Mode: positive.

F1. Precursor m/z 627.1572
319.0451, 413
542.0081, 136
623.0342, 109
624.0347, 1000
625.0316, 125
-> Composition C27H31O17+; not identified further. Much of the strong signal is not assigned to this ion. RT = 3.5 min

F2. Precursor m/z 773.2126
127.0406, 52
145.0487, 109
303.0503, 1000 C15H11O7+
304.0541, 148
-> [M+H]+ of C33H40O21; a weak lead is Peruvianoside III, CC1OC(OCC2OC(Oc3c(-c4ccc(O)c(O)c4)oc4cc(O)cc(O)c4c3=O)C(OC3OC(CO)C(O)C(O)C3O)C(O)C2O)C(O)C(O)C1O or something close to it. Class: Flavonoids. RT = 3.7 min

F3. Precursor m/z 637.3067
147.1148, 51
239.0513, 40
295.1112, 48
337.0217, 349
393.0859, 474 C15H23O8P2+
394.0924, 56
469.1217, 74
470.1232, 42
525.1795, 284 C25H35O8P2+
526.1810, 95
581.2436, 1000 C29H43O8P2+ (loss of C4H8)
582.2501, 324 C29H44O8P2+•
583.2483, 75
637.3058, 372 C33H51O8P2+ (precursor)
-> Best ion formula, uncertain: C33H51O8P2+. RT = 8.8 min.
Chance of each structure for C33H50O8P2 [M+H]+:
CC(C)(C)c1ccc(OP2(=O)OCC3(CO2)COP(=O)(Oc2ccc(C(C)(C)C)cc2C(C)(C)C)OC3)c(C(C)(C)C)c1, p=0.47
not listed, p=0.53

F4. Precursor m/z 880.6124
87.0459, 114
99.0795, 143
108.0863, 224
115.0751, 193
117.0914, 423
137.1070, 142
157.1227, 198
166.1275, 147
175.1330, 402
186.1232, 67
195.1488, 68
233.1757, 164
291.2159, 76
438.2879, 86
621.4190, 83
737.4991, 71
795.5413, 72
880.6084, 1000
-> Fragments with one fitting formula: 137.1070 C8H13N2+. RT = 10.0 min

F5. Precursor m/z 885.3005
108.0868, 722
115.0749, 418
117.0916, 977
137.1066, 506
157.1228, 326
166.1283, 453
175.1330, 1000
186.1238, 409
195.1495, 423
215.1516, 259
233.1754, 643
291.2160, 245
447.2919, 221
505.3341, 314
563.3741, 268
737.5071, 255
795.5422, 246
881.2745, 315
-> Fragments with one fitting formula: 117.0916 C6H13O2+. RT = 10.0 min

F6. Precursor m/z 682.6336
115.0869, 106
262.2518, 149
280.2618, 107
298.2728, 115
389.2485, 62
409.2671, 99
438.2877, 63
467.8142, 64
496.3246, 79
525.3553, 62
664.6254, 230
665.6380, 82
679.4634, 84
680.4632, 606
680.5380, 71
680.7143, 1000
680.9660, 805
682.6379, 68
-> Composition C42H84NO5+; not identified further. Much of the strong signal is not assigned to this ion. RT = 10.0 min

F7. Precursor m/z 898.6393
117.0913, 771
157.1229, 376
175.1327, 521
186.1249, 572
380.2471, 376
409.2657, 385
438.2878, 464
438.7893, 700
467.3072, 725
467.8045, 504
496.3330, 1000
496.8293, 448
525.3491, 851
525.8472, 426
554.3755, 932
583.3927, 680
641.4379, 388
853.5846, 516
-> Mass differences fit C2H7N to 853.5846. Fragments with one fitting formula: 157.1229 C9H17O2+. RT = 10.1 min

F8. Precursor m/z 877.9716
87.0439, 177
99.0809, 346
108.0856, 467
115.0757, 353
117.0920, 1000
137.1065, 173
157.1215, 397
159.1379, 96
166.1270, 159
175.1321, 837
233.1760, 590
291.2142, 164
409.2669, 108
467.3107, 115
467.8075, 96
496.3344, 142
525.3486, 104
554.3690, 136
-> Fragments with one fitting formula: 117.0920 C6H13O2+, 87.0439 C4H7O2+. RT = 10.2 min

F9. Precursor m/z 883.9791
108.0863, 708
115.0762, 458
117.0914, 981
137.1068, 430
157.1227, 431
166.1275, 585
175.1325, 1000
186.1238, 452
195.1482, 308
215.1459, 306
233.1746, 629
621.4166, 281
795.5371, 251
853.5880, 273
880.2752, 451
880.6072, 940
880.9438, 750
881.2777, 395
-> Fragments with one fitting formula: 115.0762 C6H11O2+. RT = 10.2 min

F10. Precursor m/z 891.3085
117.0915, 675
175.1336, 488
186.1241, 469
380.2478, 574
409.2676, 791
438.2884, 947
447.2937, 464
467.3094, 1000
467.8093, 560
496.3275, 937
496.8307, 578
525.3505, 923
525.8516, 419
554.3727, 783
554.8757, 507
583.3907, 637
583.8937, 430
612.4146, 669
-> Fragments with one fitting formula: 117.0915 C6H13O2+. RT = 10.3 min

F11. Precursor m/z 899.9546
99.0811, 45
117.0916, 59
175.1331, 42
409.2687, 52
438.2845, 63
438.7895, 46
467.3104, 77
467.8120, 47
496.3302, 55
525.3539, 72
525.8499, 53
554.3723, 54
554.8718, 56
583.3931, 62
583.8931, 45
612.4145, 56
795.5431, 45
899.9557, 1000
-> Fragments with one fitting formula: 117.0916 C6H13O2+, 99.0811 C6H11O+. RT = 10.3 min

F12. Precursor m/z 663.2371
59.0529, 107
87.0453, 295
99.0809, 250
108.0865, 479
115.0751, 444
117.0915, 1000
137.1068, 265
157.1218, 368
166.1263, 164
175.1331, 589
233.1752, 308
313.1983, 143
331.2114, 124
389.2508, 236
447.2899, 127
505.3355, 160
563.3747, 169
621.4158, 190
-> Fragments with one fitting formula: 117.0915 C6H13O2+, 99.0809 C6H11O+. RT = 10.4 min

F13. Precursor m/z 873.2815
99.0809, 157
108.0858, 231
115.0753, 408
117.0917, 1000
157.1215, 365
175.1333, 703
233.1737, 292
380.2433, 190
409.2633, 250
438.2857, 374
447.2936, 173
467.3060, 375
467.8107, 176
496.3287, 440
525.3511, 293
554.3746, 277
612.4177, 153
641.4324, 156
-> Fragments with one fitting formula: 117.0917 C6H13O2+. RT = 10.4 min

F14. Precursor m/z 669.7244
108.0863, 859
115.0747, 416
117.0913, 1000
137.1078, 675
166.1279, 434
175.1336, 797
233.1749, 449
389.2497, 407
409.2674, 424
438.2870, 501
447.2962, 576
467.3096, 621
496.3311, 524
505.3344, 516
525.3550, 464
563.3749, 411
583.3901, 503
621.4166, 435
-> Fragments with one fitting formula: 137.1078 C8H13N2+. RT = 10.4 min

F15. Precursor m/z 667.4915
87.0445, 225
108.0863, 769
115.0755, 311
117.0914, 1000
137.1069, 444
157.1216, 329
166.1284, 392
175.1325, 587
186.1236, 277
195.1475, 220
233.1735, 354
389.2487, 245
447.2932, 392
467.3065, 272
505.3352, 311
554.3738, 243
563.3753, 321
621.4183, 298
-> Fragments with one fitting formula: 137.1069 C8H13N2+, 87.0445 C4H7O2+. RT = 10.4 min

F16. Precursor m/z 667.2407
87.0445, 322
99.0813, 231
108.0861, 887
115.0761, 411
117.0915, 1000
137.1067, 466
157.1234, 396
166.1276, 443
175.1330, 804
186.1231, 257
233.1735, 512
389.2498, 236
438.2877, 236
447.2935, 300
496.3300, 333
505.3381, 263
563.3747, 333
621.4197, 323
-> Fragments with one fitting formula: 157.1234 C9H17O2+, 117.0915 C6H13O2+, 115.0761 C6H11O2+, 99.0813 C6H11O+, 87.0445 C4H7O2+. RT = 10.5 min

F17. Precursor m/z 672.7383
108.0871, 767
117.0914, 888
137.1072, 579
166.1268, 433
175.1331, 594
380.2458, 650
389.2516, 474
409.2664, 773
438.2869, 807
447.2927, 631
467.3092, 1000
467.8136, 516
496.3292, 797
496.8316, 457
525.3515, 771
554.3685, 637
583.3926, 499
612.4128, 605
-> Fragments with one fitting formula: 137.1072 C8H13N2+. RT = 10.5 min

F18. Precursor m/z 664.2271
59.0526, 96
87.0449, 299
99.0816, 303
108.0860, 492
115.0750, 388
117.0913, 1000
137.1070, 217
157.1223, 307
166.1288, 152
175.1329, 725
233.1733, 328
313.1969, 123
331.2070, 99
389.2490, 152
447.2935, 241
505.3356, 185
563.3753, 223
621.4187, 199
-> Fragments with one fitting formula: 137.1070 C8H13N2+, 99.0816 C6H11O+, 87.0449 C4H7O2+. RT = 10.5 min

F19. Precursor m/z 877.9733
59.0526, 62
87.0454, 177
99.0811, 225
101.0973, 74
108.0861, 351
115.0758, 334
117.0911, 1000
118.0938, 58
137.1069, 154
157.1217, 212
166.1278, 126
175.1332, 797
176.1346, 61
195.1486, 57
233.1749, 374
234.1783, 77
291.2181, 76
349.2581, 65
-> Fragments with one fitting formula: 137.1069 C8H13N2+, 101.0973 C6H13O+, 99.0811 C6H11O+. RT = 10.6 min

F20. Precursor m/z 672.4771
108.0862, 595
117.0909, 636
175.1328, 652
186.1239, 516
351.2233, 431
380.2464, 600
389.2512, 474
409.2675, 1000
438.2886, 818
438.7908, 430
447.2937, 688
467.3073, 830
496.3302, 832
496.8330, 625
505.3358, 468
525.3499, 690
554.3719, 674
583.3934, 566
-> Not annotated. RT = 10.6 min

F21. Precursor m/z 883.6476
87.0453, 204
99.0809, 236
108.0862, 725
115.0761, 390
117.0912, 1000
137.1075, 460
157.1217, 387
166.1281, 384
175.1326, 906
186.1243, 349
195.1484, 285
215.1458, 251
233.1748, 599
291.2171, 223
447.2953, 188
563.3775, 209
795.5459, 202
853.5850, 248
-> Fragments with one fitting formula: 137.1075 C8H13N2+, 115.0761 C6H11O2+, 99.0809 C6H11O+. RT = 10.6 min

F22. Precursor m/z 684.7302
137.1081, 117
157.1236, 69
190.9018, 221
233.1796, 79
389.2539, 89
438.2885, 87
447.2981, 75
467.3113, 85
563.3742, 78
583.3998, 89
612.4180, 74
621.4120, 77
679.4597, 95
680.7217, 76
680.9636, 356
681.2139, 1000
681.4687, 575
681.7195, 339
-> Fragments with one fitting formula: 157.1236 C9H17O2+, 137.1081 C8H13N2+. RT = 10.7 min

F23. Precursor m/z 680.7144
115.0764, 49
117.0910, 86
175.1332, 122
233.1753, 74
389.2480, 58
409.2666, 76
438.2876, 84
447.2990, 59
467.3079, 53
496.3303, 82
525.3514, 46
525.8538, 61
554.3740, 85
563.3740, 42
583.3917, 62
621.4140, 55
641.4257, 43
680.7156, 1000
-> Fragments with one fitting formula: 115.0764 C6H11O2+. RT = 10.7 min

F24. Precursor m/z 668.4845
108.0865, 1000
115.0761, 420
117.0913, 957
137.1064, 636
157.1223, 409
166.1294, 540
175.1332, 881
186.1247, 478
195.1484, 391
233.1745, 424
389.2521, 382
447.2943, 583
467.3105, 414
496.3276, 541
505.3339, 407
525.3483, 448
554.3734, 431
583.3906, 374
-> Fragments with one fitting formula: 115.0761 C6H11O2+. RT = 10.8 min

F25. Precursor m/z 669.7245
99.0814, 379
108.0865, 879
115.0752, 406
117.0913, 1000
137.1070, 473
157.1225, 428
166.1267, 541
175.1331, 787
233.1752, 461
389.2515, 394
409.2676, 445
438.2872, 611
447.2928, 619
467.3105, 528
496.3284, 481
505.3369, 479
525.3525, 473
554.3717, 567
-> Fragments with one fitting formula: 137.1070 C8H13N2+, 99.0814 C6H11O+. RT = 10.8 min

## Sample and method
Source given for the study: food fermentation metagenome
Acquired on: maXis
Study design: Untargeted metabolomics survey of fermented liquids, beverages and infant formulas from the Global FoodOmics project, extracted with ethanol. The runs cover many different food types with no treatment design; blanks and standard mixes are included.
Preparation in this study: Standard ethanol extraction; C18 reversed-phase UHPLC, Bruker maXis Impact QTOF, positive polarity LC-MS/MS.
Food category: beverage_nondairy_fermented_tea_unflavored
Method: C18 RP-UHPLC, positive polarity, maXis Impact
Material: kombucha, homemade
Extract: ethanol
Data set: GFOP - Food - Plate18 fermentedLQ
